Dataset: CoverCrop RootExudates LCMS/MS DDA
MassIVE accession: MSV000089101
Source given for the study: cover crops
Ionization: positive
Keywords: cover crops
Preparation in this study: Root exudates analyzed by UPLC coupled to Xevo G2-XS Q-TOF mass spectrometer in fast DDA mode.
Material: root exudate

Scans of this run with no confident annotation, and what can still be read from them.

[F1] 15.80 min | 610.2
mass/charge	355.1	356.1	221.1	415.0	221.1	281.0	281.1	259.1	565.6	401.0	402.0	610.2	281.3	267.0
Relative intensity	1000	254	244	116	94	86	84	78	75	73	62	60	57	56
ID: Reads as siloxane background ion. This scan alone may not settle the call.

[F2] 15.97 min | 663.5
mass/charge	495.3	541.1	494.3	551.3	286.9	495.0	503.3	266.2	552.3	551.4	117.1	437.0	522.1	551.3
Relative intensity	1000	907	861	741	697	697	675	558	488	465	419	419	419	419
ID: Tentative composition C42H64O4P+. This scan alone may not settle the call.

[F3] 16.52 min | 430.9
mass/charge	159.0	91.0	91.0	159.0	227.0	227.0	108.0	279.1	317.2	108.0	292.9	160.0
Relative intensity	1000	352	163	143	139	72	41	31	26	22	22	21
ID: Probably not a sample metabolite as such: salt cluster ion, C3H6O11S2F3Na4+.

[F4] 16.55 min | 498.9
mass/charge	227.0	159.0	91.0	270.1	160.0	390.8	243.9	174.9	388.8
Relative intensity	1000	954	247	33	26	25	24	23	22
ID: Reads as inorganic or metal-containing ion.

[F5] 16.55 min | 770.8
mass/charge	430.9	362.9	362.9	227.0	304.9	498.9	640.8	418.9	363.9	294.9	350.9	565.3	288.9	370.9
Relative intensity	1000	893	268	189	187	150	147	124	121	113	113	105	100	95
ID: Probably not a sample metabolite as such: salt cluster ion, C11H7O18F6Na10+. This scan alone may not settle the call.

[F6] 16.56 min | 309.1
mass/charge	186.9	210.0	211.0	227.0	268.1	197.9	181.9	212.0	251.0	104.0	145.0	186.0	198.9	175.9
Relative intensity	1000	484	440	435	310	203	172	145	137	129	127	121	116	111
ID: Reads as inorganic or metal-containing ion. This scan alone may not settle the call.

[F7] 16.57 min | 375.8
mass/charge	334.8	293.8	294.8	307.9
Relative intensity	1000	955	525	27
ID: Reads as inorganic or metal-containing ion.

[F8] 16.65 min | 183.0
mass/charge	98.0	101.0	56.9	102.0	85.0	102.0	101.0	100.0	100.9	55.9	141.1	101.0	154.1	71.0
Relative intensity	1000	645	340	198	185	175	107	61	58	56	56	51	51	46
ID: Reads as inorganic or metal-containing ion.

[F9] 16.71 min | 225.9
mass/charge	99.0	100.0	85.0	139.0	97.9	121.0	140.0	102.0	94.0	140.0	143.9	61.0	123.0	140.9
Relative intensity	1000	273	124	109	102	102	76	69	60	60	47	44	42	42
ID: Reads as inorganic or metal-containing ion.

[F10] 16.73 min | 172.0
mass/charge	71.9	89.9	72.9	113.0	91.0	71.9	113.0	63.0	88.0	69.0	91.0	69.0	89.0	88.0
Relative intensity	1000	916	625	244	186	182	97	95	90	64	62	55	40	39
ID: Reads as inorganic or metal-containing ion.

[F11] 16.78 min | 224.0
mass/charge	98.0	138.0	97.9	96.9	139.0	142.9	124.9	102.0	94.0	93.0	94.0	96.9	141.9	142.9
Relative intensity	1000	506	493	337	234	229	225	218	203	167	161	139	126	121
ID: Reads as inorganic or metal-containing ion.

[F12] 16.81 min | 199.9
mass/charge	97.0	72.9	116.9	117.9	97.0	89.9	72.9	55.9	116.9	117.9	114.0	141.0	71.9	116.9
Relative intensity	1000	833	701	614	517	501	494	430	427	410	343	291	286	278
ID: Reads as inorganic or metal-containing ion.

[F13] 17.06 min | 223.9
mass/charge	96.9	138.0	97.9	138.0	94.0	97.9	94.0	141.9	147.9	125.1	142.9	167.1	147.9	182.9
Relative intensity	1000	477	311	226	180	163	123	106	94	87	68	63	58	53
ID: Reads as inorganic or metal-containing ion.

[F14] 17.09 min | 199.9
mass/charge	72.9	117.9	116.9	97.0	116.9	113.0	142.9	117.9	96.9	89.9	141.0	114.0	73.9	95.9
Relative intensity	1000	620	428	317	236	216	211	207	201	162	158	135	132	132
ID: Reads as inorganic or metal-containing ion.

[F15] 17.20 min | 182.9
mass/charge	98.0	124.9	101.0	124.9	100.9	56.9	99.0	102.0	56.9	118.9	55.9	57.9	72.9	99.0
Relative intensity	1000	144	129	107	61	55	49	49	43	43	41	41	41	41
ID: Reads as inorganic or metal-containing ion.

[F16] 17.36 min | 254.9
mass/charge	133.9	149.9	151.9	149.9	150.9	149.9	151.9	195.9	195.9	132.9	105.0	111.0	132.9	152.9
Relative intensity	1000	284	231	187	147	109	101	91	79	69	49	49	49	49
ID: Reads as inorganic or metal-containing ion.

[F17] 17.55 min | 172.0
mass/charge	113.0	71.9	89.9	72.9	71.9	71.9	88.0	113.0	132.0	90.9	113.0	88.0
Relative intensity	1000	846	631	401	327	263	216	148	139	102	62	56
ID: Reads as inorganic or metal-containing ion.

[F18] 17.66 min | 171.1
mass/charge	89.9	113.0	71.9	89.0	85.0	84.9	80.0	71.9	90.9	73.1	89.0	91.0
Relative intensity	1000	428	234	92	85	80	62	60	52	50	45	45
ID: Reads as inorganic or metal-containing ion. This scan alone may not settle the call.

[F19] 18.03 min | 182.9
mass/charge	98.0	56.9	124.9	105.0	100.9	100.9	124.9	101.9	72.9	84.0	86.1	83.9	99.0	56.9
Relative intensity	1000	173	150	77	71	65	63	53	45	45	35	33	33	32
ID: Reads as inorganic or metal-containing ion.

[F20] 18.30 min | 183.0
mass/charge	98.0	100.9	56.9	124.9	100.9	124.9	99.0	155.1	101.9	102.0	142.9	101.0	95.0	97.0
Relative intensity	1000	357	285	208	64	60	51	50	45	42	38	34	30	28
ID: Reads as inorganic or metal-containing ion.

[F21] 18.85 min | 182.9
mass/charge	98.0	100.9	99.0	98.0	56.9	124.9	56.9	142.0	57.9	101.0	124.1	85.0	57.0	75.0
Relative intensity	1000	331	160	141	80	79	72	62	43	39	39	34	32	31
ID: Reads as inorganic or metal-containing ion.

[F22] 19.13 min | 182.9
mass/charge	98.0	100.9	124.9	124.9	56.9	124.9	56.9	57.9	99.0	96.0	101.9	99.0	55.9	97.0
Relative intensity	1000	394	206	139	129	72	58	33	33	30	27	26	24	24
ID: Reads as inorganic or metal-containing ion.

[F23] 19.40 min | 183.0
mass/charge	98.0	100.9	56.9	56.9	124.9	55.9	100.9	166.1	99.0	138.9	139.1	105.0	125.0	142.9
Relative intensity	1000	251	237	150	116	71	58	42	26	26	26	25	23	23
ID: Reads as inorganic or metal-containing ion.

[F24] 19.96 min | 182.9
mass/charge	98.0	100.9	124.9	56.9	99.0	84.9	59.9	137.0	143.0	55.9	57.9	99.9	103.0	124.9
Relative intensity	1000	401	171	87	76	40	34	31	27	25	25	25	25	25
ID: Reads as inorganic or metal-containing ion.
